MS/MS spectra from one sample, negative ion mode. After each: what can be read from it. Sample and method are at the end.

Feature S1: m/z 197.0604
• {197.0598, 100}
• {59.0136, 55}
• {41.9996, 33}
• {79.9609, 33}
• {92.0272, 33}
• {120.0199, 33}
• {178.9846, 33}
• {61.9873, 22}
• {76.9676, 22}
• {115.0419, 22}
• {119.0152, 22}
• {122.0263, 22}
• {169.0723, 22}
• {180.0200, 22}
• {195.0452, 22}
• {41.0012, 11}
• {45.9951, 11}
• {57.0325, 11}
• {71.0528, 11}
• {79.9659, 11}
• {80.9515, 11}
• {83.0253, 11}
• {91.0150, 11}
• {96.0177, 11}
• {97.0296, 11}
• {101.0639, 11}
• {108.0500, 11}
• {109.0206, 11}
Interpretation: Best ion formula, uncertain: C13H9O2-. Much of the strong signal is not assigned to this ion. The spectrum may be mixed. RT = 0.1 min

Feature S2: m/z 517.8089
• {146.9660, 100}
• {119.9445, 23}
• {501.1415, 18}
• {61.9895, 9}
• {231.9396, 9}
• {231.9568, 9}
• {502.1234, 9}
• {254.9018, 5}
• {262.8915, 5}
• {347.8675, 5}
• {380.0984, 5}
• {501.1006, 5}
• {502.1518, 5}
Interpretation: Reads as inorganic or metal-containing ion. (p = 0.65). RT = 0.2 min

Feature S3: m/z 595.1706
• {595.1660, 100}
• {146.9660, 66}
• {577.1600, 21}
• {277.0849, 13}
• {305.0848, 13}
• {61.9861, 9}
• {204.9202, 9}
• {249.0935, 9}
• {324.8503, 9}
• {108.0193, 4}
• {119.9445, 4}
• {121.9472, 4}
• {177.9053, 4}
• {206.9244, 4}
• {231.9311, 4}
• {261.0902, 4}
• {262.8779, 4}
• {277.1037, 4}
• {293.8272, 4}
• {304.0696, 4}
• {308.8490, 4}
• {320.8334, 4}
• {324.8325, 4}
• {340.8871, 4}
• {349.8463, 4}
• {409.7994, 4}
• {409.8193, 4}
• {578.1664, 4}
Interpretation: Precursor loses H2O to 577.1600. By mass alone: 108.0193 C4H2N3O-. RT = 0.2 min

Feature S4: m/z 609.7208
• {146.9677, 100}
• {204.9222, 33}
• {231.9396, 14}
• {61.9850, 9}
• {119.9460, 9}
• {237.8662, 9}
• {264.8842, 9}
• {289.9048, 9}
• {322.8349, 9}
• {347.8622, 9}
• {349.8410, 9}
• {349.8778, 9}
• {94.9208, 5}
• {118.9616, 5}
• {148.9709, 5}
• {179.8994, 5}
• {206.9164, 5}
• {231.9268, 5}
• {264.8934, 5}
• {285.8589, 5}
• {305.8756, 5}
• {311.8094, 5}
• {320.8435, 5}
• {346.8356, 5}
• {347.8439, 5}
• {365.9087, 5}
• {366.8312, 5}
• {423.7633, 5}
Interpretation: Reads as inorganic or metal-containing ion. (p = 0.65). RT = 0.3 min

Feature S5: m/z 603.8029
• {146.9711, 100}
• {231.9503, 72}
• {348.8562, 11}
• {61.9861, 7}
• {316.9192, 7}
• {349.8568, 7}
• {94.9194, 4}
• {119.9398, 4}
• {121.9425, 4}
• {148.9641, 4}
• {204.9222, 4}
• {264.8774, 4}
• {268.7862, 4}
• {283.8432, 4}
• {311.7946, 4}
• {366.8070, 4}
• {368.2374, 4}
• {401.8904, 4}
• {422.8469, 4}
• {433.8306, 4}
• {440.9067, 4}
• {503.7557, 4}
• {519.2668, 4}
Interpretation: Reads as inorganic or metal-containing ion. (p = 0.65). RT = 0.3 min

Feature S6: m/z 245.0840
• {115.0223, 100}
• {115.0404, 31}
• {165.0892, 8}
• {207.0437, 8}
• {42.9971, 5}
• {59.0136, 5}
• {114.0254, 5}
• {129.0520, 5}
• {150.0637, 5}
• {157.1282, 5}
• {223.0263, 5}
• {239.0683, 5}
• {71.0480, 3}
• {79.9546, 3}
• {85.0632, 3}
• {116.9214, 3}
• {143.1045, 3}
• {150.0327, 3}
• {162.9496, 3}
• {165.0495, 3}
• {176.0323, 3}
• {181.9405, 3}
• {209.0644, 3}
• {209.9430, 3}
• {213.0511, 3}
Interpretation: By mass alone: 115.0404 C5H7O3-, 59.0136 C2H3O2-. RT = 0.3 min

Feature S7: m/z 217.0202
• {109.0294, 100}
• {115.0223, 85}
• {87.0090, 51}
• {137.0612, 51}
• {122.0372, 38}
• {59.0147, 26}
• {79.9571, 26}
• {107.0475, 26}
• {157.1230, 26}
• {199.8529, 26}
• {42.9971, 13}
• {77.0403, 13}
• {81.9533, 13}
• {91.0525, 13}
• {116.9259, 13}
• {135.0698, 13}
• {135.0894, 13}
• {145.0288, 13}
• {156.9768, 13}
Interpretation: By mass alone: 77.0403 C6H5-, 59.0147 C2H3O2-. RT = 0.4 min

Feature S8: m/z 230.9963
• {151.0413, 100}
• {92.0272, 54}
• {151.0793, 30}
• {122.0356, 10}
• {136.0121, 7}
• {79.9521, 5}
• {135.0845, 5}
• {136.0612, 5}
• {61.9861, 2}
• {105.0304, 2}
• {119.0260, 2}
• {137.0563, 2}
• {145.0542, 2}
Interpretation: Composition C8H7O6S-; not identified further. A better scan would help confirm this. RT = 0.4 min

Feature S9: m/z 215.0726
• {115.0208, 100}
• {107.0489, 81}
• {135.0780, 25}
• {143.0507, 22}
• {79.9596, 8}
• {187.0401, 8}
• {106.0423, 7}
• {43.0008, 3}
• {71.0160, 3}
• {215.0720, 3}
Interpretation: Best ion formula, uncertain: C13H11O3-. May be an in-source fragment. Much of the strong signal is not assigned to this ion. The spectrum may be mixed. RT = 0.4 min

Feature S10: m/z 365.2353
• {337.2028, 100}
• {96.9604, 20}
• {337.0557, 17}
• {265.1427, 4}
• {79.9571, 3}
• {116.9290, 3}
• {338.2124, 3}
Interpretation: Best ion formula, uncertain: C18H37O5S-. This ion alone may not settle the call. (p = 0.83). RT = 0.4 min.
Annotated peaks: 337.2028: C16H33O5S- loss of C2H4 | 96.9604: HO4S-

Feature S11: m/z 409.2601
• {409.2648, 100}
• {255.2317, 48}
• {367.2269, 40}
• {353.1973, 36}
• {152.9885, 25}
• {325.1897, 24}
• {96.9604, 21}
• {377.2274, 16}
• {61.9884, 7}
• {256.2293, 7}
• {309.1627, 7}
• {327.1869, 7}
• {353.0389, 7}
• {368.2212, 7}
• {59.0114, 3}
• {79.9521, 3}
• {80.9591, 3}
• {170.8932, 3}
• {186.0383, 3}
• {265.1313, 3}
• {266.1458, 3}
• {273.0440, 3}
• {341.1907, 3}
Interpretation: Precursor loses C4H8 to 353.1973. Tentative formulas, best first: C24H33N4O2- (54% of fragment height). RT = 0.4 min

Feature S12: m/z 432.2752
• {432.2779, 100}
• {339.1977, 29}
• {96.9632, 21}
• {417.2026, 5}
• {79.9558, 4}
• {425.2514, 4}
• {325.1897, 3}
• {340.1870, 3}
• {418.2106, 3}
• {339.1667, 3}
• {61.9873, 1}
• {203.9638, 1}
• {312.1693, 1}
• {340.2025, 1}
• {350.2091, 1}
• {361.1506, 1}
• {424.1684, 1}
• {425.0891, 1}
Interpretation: Best ion formula, uncertain: C25H38NO5-. RT = 0.4 min

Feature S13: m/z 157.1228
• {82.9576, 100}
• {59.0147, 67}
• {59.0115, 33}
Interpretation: Composition C9H17O2-; not identified further. Much of the strong signal is not assigned to this ion. RT = 0.5 min

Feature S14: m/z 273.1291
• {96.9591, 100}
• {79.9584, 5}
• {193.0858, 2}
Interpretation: Reads as multiply charged ion. This ion alone may not settle the call. (p = 0.90). RT = 0.5 min

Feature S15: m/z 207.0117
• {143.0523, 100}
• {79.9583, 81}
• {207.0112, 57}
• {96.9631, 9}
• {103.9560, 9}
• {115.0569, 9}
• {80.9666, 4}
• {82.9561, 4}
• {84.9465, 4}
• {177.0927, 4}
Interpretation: Composition C10H7O3S-; not identified further. A better scan would help confirm this. RT = 0.5 min

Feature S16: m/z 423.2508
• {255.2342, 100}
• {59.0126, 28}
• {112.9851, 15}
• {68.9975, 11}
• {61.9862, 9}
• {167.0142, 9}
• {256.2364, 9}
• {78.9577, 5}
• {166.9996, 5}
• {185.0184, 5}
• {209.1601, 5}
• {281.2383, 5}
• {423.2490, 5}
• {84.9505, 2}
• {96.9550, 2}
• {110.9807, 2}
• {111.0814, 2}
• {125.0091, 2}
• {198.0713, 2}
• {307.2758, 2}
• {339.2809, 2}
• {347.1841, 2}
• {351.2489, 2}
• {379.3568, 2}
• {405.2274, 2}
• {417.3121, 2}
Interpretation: [M-H]- of C20H41O7P; probably CCCCCCCCCCCCCCCC(=O)OCC(O)COP(=O)(O)OC or a near isomer. Class: Glycerophospholipids. (p = 0.71). RT = 0.6 min.
Annotated peaks: 423.2490: C20H40O7P- precursor | 255.2342: C16H31O2- | 68.9975: C3HO2-
Possible structures for C20H41O7P [M-H]- (probability): CCCCCCCCCCCCCCCC(=O)OCC(O)COP(=O)(O)OC (71%) | (2-methoxy-3-phosphonooxypropyl) hexadecanoate, CCCCCCCCCCCCCCCC(=O)OCC(COP(=O)(O)O)OC (8%) | other (21%)

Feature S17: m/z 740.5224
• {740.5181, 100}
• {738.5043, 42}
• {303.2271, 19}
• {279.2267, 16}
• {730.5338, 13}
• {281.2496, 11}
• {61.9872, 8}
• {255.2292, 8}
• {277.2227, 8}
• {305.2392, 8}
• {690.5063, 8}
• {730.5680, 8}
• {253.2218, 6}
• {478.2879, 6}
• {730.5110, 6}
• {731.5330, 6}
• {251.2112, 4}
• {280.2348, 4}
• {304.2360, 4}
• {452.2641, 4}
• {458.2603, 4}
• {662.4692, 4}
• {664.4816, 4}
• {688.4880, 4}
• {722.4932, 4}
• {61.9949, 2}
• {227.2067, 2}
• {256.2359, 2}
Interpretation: Composition C41H75NO8P-; not identified further. RT = 0.6 min

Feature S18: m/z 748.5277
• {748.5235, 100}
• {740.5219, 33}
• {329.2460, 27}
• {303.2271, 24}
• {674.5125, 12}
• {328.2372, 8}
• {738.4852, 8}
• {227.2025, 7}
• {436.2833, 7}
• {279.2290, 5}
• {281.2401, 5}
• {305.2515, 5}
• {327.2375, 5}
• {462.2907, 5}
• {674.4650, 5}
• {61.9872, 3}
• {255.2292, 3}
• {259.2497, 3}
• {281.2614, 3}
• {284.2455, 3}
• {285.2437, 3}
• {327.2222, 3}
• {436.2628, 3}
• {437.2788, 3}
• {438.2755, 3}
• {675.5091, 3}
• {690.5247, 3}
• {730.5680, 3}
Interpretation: Best ion formula, uncertain: C43H75NO7P-. RT = 0.6 min

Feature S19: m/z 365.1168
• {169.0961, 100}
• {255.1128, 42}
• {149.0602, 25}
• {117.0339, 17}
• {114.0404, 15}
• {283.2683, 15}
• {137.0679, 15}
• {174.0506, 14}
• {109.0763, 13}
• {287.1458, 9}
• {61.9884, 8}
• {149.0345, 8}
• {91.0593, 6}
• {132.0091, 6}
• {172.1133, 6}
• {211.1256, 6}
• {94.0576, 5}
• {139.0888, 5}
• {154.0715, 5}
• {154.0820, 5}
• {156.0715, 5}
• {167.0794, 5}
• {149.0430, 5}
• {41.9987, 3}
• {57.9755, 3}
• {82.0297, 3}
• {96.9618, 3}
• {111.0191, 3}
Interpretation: By mass alone: 172.1133 C12H14N-, 109.0763 C6H9N2-. RT = 0.6 min

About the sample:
Source: Homo sapiens
Instrument: ABI Sciex 6600 TripleTOF
Study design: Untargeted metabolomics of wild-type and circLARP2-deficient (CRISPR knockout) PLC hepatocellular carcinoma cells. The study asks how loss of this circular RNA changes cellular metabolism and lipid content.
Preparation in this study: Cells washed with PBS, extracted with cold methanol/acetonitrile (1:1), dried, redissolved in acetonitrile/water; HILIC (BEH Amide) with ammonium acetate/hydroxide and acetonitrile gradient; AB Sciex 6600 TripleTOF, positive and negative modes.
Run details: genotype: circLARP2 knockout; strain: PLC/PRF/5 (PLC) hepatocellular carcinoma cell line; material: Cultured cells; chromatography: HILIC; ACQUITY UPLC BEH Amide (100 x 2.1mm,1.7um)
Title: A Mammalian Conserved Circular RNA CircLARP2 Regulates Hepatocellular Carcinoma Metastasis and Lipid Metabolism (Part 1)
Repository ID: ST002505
